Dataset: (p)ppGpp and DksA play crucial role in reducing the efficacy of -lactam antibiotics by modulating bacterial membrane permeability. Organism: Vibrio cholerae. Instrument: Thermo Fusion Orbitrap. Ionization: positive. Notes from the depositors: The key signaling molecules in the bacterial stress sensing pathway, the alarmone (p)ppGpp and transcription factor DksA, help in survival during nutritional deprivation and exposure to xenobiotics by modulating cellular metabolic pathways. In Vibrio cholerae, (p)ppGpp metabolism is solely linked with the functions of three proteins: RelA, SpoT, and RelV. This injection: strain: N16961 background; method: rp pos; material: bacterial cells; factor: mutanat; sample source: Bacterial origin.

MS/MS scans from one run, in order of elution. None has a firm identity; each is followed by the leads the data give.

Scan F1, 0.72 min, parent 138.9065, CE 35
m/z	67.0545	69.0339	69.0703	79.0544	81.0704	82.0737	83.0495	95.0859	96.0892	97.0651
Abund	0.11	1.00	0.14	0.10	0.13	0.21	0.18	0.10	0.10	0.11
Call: Not annotated. The spectrum may be mixed.

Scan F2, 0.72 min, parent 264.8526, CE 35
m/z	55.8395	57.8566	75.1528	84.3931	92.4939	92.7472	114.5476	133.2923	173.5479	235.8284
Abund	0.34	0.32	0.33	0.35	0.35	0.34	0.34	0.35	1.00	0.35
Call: Likely inorganic or metal-containing ion. A better scan would help confirm this. Estimated probability 0.78.

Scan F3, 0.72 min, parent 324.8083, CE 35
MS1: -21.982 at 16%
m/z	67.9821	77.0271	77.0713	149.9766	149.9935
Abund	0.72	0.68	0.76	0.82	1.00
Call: Likely inorganic or metal-containing ion. A better scan would help confirm this. Estimated probability 0.78.

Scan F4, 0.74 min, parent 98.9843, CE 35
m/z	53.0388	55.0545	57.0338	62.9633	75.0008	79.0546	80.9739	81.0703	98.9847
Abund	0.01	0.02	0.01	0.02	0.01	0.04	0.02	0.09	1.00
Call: The ion is H4O4P+. Possibly formed in the source.

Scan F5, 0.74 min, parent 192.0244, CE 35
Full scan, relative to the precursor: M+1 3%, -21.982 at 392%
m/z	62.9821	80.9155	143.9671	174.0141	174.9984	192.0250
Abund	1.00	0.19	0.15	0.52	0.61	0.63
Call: Mass differences fit NH3 to 174.9984, H2O to 174.0141, C5H7NO3 to 62.9821.

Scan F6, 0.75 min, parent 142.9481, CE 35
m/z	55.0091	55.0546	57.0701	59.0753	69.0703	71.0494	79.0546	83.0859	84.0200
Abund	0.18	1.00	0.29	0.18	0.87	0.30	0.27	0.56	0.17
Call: No annotation. The spectrum may be mixed.

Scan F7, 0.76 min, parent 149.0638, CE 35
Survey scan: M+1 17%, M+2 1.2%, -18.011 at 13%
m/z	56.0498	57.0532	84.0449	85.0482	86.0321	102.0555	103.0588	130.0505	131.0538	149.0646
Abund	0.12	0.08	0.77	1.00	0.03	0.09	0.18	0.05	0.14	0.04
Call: The ion is C5H10NO4+. What was isolated is the M+1 isotope of that ion.

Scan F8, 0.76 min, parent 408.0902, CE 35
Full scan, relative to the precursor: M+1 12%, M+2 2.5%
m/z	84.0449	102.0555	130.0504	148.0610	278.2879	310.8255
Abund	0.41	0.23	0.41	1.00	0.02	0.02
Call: Tentative formulas, best first: C11H23NO13P+ (69% of fragment height); C16H19NNaO10+ (69% of fragment height); C22H18NO5S+ (69% of fragment height). By mass alone: 148.0610 C5H10NO4+, 130.0504 C5H8NO3+, 102.0555 C4H8NO2+, 84.0449 C4H6NO+. Commonly read as 84.0449 (glutamate or glutamine fragment), though other structures fit.

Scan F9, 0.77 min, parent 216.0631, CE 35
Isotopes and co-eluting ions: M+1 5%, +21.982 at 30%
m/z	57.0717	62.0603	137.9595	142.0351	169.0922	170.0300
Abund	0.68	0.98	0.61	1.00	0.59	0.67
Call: Best ion formula, uncertain: C5H15NO6P+. A better scan would help confirm this.

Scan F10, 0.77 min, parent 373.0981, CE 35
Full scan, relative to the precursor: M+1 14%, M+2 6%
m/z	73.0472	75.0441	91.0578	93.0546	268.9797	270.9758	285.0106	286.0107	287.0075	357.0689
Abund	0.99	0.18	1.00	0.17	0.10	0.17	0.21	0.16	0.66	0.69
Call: Likely siloxane background ion. Estimated probability 0.95.

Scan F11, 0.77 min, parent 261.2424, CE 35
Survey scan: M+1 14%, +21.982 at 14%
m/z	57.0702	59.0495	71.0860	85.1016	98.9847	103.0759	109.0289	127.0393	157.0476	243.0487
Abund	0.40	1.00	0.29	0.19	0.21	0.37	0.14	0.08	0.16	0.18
label	C4H9+	C3H7O+	C5H11+	C6H13+	-	C5H11O2+	-	-	-	-
Call: [M+H]+ of C15H32O3; a weak lead is 1-[2-(2-methoxyethoxy)ethoxy]decane, CCCCCCCCCCOCCOCCOC or something close to it. Class: Organooxygen compounds. Estimated probability 0.62.
Candidates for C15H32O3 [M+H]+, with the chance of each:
1-[2-(2-methoxyethoxy)ethoxy]decane, CCCCCCCCCCOCCOCCOC: 0.62
not listed: 0.38

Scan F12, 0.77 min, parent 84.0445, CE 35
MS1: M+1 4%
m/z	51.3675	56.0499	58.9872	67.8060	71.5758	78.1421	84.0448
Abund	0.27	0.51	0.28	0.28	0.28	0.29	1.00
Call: The ion is C4H6NO+. Possibly formed in the source.

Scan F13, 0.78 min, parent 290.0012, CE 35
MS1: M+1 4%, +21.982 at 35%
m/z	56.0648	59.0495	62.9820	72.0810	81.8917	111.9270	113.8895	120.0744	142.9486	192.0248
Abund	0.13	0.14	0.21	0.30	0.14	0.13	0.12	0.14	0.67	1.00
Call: Tentative formulas, best first: C6H14NO6P2S+ (54% of fragment height). Mass differences fit H3PO4 to 192.0248. By mass alone: 72.0810 C4H10N+, 59.0495 C3H7O+.

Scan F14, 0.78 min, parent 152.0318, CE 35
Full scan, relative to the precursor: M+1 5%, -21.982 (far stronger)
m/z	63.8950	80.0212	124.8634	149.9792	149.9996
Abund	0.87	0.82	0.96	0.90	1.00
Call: Best ion formula, uncertain: C5H7NNaO3+. This ion alone may not settle the call. Some main peaks are unassigned, so the spectrum may be mixed.

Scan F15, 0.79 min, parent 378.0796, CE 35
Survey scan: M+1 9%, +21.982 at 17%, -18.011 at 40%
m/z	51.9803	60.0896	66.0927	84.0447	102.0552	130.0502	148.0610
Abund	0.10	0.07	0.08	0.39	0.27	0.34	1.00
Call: Tentative formulas, best first: C21H16NO4S+ (76% of fragment height). Assuming C21H16NO4S+: fragments: 130.0502 C5H8NO3+, 84.0447 C4H6NO+.

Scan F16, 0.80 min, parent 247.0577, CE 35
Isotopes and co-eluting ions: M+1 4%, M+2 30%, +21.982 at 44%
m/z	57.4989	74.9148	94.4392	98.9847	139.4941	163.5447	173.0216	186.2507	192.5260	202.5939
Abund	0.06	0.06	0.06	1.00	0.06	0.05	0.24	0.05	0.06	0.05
label	-	-	-	H4O4P+	-	-	C3H10O6P+ (C3H6O2 lost)	-	-	-
Call: [M+H]+ of C6H15O8P; best candidate, uncertain: glycero-3-phospho-(1'-glycerol), O=P(O)(OCC(O)CO)OCC(O)CO. Class: Organic phosphoric acids and derivatives. Estimated probability 0.55.
Candidates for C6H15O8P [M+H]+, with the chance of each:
glycero-3-phospho-(1'-glycerol), O=P(O)(OCC(O)CO)OCC(O)CO: 0.55
O=P(O)(OCC(O)CO)OC(CO)CO: 0.14
bis(1,3-dihydroxypropan-2-yl) hydrogen phosphate, O=P(O)(OC(CO)CO)OC(CO)CO: 0.04
not listed: 0.27

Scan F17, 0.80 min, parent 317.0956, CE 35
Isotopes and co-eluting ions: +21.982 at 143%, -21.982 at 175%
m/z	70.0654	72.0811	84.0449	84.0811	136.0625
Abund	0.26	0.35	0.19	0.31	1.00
label	C4H8N+	C4H10N+	C4H6NO+	C5H10N+	-
Call: Best ion formula, uncertain: C10H18N2NaO8+. This ion alone may not settle the call. Estimated probability 0.88.

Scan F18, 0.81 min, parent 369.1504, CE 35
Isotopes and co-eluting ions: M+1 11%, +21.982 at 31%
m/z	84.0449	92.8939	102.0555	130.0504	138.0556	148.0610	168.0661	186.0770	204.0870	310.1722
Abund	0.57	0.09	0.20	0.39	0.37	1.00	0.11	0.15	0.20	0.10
label	C4H6NO+	-	C4H8NO2+	C5H8NO3+	C7H8NO2+	C5H10NO4+	C8H10NO3+	C8H12NO4+	C8H14NO5+	-
Call: Best ion formula, uncertain: C13H25N2O10+. Estimated probability 0.50.

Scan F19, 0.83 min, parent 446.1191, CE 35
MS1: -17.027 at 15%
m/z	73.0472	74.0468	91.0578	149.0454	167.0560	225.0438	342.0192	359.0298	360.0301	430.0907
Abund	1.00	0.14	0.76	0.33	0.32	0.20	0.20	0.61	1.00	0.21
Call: Likely siloxane background ion. Estimated probability 0.95.

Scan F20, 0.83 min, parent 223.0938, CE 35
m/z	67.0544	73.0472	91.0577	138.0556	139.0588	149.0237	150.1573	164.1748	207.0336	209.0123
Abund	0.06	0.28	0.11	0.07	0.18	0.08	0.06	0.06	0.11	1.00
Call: Best ion formula, uncertain: C8H11N6O2+. This ion alone may not settle the call. Some main peaks are unassigned, so the spectrum may be mixed. The spectrum may be mixed.

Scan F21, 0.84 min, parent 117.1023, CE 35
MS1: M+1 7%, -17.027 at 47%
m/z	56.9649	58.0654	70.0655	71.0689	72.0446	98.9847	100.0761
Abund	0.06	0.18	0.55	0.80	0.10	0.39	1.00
label	-	C3H8N+ (C2H5NO lost)	C4H8N+ (CH5NO lost)	-	C3H6NO+ (C2H7N lost)	-	C5H10NO+ (NH3 lost)
Call: [M+H]+ of C5H12N2O; best candidate, uncertain: N-monoacetylalkane-alpha,omega-diamine, CC(=O)NCCCN. Class: Carboxylic acids and derivatives. Estimated probability 0.68.
Candidates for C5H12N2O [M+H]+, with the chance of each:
N-monoacetylalkane-alpha,omega-diamine, CC(=O)NCCCN: 0.68
not listed: 0.32

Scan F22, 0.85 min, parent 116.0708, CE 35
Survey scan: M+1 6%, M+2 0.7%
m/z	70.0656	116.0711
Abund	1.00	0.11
label	C4H8N+ (CH2O2 lost)	C5H10NO2+ (precursor)
Call: Likely formula C5H9NO2 ([M+H]+, ion C5H10NO2+). Estimated probability 0.88.
Candidates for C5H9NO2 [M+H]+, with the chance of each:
Proline, O=C(O)C1CCCN1: 0.41
not listed: 0.59

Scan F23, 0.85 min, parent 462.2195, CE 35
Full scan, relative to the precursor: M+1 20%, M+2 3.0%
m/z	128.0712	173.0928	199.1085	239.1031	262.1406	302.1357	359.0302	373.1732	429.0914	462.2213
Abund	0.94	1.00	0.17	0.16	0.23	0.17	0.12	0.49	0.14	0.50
label	C6H10NO2+	C7H13N2O3+	C9H15N2O3+	C11H15N2O4+	C10H20N3O5+	C12H20N3O6+	-	C15H25N4O7+ (C3H7NO2 lost)	-	C18H32N5O9+ (precursor)
Call: [M+H]+ of C18H31N5O9; a weak lead is Ala-gamma-Glu-meso-Dap-Ala, CC(N)C(=O)NC(CCC(=O)NC(CCCC(N)C(=O)O)C(=O)NC(C)C(=O)O)C(=O)O or something close to it. Estimated probability 0.68.
Candidates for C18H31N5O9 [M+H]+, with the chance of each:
Ala-gamma-Glu-meso-Dap-Ala, CC(N)C(=O)NC(CCC(=O)NC(CCCC(N)C(=O)O)C(=O)NC(C)C(=O)O)C(=O)O: 0.68
not listed: 0.32

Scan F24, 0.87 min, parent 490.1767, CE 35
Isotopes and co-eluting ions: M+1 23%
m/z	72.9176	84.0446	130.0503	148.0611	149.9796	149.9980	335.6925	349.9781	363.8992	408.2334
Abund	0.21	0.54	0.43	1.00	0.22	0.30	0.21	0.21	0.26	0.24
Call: By mass alone: 148.0611 C5H10NO4+, 130.0503 C5H8NO3+, 84.0446 C4H6NO+. Commonly read as 84.0446 (glutamate or glutamine fragment), though other structures fit.

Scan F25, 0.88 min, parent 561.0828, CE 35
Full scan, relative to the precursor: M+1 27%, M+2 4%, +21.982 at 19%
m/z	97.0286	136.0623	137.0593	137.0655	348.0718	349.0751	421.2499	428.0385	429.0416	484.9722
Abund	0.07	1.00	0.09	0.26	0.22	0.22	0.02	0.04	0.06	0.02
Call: Adenosine 5'-diphosphoribose, Nc1ncnc2c1ncn2C1OC(COP(=O)(O)OP(=O)(O)OCC(O)C(O)C(O)C=O)C(O)C1O or a close isomer (C15H23N5O14P2, [M+H]+). What was isolated is the M+1 isotope of that ion. Estimated probability 0.93.

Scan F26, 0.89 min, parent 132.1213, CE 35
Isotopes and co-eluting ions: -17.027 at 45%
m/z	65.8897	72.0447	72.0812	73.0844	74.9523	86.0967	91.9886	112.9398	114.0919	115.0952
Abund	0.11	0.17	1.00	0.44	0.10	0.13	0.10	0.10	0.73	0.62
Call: [M+H]+ of C6H14N2O: N-acetylputrescine, CC(=O)NCCCCN. Class: Carboximidic acids and derivatives. What was isolated is the M+1 isotope of that ion. Estimated probability 0.93.

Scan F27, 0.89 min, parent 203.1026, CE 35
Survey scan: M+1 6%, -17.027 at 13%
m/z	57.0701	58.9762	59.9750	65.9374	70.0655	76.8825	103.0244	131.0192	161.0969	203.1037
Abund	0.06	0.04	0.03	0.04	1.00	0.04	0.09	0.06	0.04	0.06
label	C4H9+	-	-	-	C4H8N+	-	-	-	-	C8H15N2O4+ (precursor)
Call: Likely formula C8H14N2O4 ([M+H]+, ion C8H15N2O4+). Class: Carboxylic acids and derivatives. Estimated probability 0.72.

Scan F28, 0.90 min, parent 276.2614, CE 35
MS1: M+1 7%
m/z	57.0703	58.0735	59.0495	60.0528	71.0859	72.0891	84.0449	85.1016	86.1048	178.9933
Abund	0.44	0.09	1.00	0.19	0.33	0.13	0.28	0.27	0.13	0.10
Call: Likely formula C16H34O3 ([M+H]+, ion C16H35O3+). What was isolated is the M+1 isotope of that ion. Estimated probability 0.92.

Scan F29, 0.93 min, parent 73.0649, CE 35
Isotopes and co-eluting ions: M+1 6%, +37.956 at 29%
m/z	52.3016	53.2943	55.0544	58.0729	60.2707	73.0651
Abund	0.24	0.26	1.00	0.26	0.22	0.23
label	-	-	C4H7+ (H2O lost)	-	-	C4H9O+ (precursor)
Call: Best ion formula, uncertain: C4H9O+. Estimated probability 0.88.
Candidates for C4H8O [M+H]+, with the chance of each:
2-methylpropanal, CC(C)C=O: 0.14
Butanone, CCC(C)=O: 0.08
Butanal, CCCC=O: 0.04
not listed: 0.74

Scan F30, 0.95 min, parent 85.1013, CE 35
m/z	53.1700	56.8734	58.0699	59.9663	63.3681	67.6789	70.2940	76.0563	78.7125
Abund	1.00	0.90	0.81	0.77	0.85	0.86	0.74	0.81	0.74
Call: Best ion formula, uncertain: C6H13+. Some main peaks are unassigned, so the spectrum may be mixed. The spectrum may be mixed.

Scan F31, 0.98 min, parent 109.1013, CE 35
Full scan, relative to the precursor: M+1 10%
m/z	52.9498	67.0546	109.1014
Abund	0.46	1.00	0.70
label	-	C5H7+ (C3H6 lost)	C8H13+ (precursor)
Call: The ion is C8H13+. A better scan would help confirm this. Estimated probability 0.98.

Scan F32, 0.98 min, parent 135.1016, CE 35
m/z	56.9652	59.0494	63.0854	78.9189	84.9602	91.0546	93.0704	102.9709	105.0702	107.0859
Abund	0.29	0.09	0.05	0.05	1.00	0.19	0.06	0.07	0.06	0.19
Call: Best ion formula, uncertain: C6H15O3+. Some main peaks are unassigned, so the spectrum may be mixed. The spectrum may be mixed.

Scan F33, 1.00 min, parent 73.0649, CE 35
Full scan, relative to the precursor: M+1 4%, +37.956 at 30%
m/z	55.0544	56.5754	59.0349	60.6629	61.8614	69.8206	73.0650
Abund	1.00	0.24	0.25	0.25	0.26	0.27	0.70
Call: The ion is C4H9O+.

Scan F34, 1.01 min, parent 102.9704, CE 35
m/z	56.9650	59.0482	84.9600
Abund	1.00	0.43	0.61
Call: Likely inorganic or metal-containing ion. A better scan would help confirm this. Estimated probability 0.78. The spectrum may be mixed.
